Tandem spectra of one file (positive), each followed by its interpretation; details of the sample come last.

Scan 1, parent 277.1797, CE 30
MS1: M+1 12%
- 57.0701		125 C4H9+
- 107.9668		724
- 179.1065		92 C11H15O2+ (loss of C6H10O)
- 192.9452		38
- 235.1693		944 C15H23O2+ (loss of C2H2O)
- 277.1805		1000 precursor
-> Ion formula probably C17H25O3+. RT 17.9 min.
Ranked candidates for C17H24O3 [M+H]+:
(2,6-ditert-butyl-4-formylphenyl) acetate, CC(=O)Oc1c(C(C)(C)C)cc(C=O)cc1C(C)(C)C: 0.32
not listed: 0.68

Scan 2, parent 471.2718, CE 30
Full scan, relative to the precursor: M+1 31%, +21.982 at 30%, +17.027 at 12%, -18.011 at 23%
- 57.0701		140 C4H9+
- 69.0699		55 C5H9+
- 71.0855		80 C5H11+
- 81.0704		43 C6H9+
- 92.9196		42
- 95.0861		60 C7H11+
- 107.9666		74
- 299.2585		1000 C18H35O3+
-> Probably LPG 15:0, C21H43O9P, as [M+H]+. RT 18.0 min.

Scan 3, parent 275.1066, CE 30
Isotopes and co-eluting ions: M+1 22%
- 105.0335		662 C7H5O+
- 197.0600		321 C13H9O2+ (loss of C6H6)
- 210.2375		32
- 275.1066		1000 precursor
-> Ion formula probably C19H15O2+. Class: Benzene and substituted derivatives. RT 18.0 min.
Ranked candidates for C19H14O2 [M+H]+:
[4-(4-hydroxyphenyl)phenyl]-phenylmethanone, O=C(c1ccccc1)c1ccc(-c2ccc(O)cc2)cc1: 0.30
9-phenylxanthen-9-ol, OC1(c2ccccc2)c2ccccc2Oc2ccccc21: 0.07
O=C(c1ccccc1)c1ccc(-c2ccccc2)c(O)c1 (in silico): 0.04
(4-hydroxy-3-phenylphenyl)-phenylmethanone, O=C(c1ccccc1)c1ccc(O)c(-c2ccccc2)c1: 0.03
not listed: 0.56

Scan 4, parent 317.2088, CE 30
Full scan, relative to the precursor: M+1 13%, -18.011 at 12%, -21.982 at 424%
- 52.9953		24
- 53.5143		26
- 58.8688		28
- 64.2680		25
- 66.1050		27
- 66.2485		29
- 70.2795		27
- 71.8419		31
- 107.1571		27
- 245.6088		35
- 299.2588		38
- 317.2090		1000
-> The ion is C18H30NaO3+. Another ion of the same compound would help confirm this. RT 18.0 min.

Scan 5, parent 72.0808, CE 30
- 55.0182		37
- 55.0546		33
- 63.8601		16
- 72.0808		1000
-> The ion is C4H10N+. A better scan would help confirm this. RT 18.0 min.

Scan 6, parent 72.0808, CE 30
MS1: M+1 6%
- 55.0182		27
- 55.0546		41 C4H7+ (loss of NH3)
- 72.0808		1000 precursor
-> The ion is C4H10N+. A better scan would help confirm this. RT 18.1 min.

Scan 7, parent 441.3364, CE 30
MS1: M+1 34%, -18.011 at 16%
- 95.0855		188 C7H11+
- 107.0858		140 C8H11+
- 107.9669		1000
- 109.1008		177 C8H13+
- 121.1013		177 C9H13+
- 135.1170		127 C10H15+
- 149.1328		183 C11H17+
- 159.1169		124 C12H15+
- 161.1328		135 C12H17+
- 177.1640		323 C13H21+
- 187.1479		122 C14H19+
- 189.1648		124 C14H21+
- 201.1645		178 C15H21+
- 203.1802		209 C15H23+
- 233.1545		115 C15H21O2+
- 247.1697		136 C16H23O2+
- 357.1451		182
- 441.3363		622 precursor
-> Ion formula probably C29H45O3+. RT 18.1 min.

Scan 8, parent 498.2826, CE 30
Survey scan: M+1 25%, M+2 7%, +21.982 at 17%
- 57.0701		160 C4H9+
- 60.0444		55 C2H6NO+
- 71.0854		106 C5H11+
- 85.1016		45 C6H13+
- 88.0397		381 C3H6NO2+
- 95.0855		48 C7H11+
- 98.9843		77 H4O4P+
- 104.1071		133 C5H14NO+
- 106.0498		297 C3H8NO3+
- 107.9666		92
- 155.0106		198 C3H8O5P+
- 184.0731		138 C5H15NO4P+
- 186.0764		50 C8H12NO4+
- 239.2366		64 C16H31O+
- 313.2737		1000 C19H37O3+
- 326.2681		104
- 393.2400		243 C19H38O6P+
- 480.3373		45
-> A weak lead: LPS 16:0, C22H44NO9P, [M+H]+. RT 18.1 min.

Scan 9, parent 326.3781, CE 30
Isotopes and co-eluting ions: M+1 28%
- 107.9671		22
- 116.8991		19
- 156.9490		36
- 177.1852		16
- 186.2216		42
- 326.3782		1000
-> Tentatively Didecyl-dimethylammonium, CCCCCCCCCC[N+](C)(C)CCCCCCCCCC or a related isomer (C22H48N, [M]+). RT 18.1 min.

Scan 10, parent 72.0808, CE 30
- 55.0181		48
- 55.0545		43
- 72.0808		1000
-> The ion is C4H10N+. A better scan would help confirm this. RT 18.1 min.

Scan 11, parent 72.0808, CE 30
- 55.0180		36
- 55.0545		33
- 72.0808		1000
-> The ion is C4H10N+. A better scan would help confirm this. RT 18.2 min.

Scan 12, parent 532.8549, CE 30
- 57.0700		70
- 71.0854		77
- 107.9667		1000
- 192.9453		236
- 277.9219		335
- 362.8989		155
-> Reads as inorganic or metal-containing ion. RT 18.2 min.

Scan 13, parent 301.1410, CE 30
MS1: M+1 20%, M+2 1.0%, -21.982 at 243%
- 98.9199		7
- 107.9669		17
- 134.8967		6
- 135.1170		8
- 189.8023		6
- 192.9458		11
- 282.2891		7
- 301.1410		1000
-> Ion formula probably C16H22NaO4+. A better scan would help confirm this. RT 18.2 min.

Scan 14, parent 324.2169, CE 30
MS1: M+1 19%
- 107.9669		289
- 149.0236		1000 C8H5O3+
- 205.0872		187
- 224.7410		97
- 236.9865		124
- 280.1678		111 C16H24O4+•
-> Ion formula probably C18H30NO4+. Class: Benzene and substituted derivatives. RT 18.3 min.

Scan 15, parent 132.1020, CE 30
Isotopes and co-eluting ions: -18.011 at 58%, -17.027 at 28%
- 51.0235		450 C4H3+ (loss of C2H11NO2)
- 72.0809		583 C4H10N+ (loss of C2H4O2)
- 73.0286		482 C3H5O2+ (loss of C3H9N)
- 84.9715		465
- 122.0190		1000
-> Ion C6H14NO2+, likely [M+H]+ of C6H13NO2; structure open. Class: Carboxylic acids and derivatives. RT 18.3 min.

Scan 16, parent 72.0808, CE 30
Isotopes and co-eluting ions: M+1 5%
- 55.0182		34
- 55.0546		55 C4H7+ (loss of NH3)
- 58.2425		16
- 72.0808		1000 precursor
-> The ion is C4H10N+. RT 18.3 min.

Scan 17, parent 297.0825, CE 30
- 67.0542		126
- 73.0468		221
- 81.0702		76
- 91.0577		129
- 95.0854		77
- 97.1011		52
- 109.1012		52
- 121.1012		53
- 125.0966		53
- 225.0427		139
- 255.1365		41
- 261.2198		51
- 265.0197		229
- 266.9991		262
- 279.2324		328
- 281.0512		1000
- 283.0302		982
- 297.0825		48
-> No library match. Formula: undetermined. Small ions: 95.0854 C7H11+, 81.0702 C6H9+, 67.0542 C5H7+. The spectrum may be mixed. RT 18.3 min.

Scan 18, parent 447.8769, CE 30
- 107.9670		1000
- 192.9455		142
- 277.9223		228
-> Reads as salt cluster ion (N5O15Na6+). RT 18.4 min.

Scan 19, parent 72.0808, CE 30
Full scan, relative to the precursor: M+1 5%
- 55.0182		38
- 55.0545		53 C4H7+ (loss of NH3)
- 72.0808		1000 precursor
-> The ion is C4H10N+. A better scan would help confirm this. RT 18.4 min.

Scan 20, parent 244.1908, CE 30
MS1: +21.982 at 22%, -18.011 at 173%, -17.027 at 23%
- 56.9524		63
- 80.9485		96
- 81.0705		110 C6H9+
- 83.0860		191 C6H11+
- 90.9770		224
- 97.1014		126 C7H13+
- 107.9669		1000
- 163.1481		137 C12H19+ (loss of CH7NO3)
- 177.1653		77
- 180.1745		110 C12H22N+ (loss of CH2O2 + H2O)
- 226.1801		566 C13H24NO2+ (loss of H2O)
-> Ion C13H26NO3+, likely [M+H]+ of C13H25NO3; structure open. RT 18.4 min.
Ranked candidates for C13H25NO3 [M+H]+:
N-Undecanoylglycine, CCCCCCCCCCC(=O)NCC(=O)O: 0.04
12-formamidododecanoic acid, O=CNCCCCCCCCCCCC(=O)O: 0.04
13-amino-13-oxotridecanoic acid, NC(=O)CCCCCCCCCCCC(=O)O (in silico): 0.04
not listed: 0.88

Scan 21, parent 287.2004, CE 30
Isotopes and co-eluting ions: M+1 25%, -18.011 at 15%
- 50.9291		35
- 99.8551		32
- 245.1545		66 C16H21O2+ (loss of C3H6)
- 272.1766		40 C18H24O2+•
- 287.2009		1000 precursor
-> Ion formula probably C19H27O2+. RT 18.4 min.
Ranked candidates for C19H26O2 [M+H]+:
12-hydroxy-7-oxo-20-norabieta-8,11,13-triene, CC(C)c1cc2c(cc1O)C1CCCC(C)(C)C1CC2=O: 0.14
CC(C)c1cc(C=O)c2c(c1O)CC1C(C)CCCC21C: 0.05
CC(C)OC1=CC(=O)C(CCc2ccccc2)C(C)(C)C1: 0.04
not listed: 0.77

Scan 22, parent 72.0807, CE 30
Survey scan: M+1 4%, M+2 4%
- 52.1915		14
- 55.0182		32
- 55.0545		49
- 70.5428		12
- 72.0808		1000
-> The ion is C4H10N+. A better scan would help confirm this. RT 18.4 min.

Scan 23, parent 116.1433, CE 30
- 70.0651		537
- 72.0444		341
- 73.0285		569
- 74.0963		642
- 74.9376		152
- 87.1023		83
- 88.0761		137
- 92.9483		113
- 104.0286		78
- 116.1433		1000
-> Ion formula probably C7H18N+. The spectrum may be mixed. RT 18.5 min.

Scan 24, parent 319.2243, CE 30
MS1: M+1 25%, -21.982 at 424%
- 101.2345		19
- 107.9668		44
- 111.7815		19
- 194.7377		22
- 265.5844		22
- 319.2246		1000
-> The ion is C18H32NaO3+. Another ion of the same compound would help confirm this. RT 18.5 min.

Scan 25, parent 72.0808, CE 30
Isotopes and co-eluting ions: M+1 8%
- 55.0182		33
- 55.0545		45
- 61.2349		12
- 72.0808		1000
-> The ion is C4H10N+. A better scan would help confirm this. RT 18.5 min.

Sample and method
Acquired on: Thermo Q Exactive Orbitrap
Preparation in this study: Intestinal contents lysed in acetonitrile/methanol/ammonium bicarbonate, proteins precipitated with methanol, dried and reconstituted; RPLC positive mode on Hypersil Gold C18, Q Exactive HF Orbitrap, 30 min gradient.
Sample metadata: run type: pooled QC; material: Feces; chromatography: Reversed phase; Thermo Hypersil GOLD aQ (100 x 2.1mm,1.9um)
Title: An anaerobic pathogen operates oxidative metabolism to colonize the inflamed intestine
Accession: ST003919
